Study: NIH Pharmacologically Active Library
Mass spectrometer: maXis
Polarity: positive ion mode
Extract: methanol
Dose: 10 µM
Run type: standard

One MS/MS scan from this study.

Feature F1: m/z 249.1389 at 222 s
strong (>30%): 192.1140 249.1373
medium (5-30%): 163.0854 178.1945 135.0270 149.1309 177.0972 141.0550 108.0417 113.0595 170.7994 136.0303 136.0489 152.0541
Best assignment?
Best ion formula, uncertain: C17H17N2+. Another ion of the same compound would help confirm this. Much of the strong signal is not assigned to this ion.
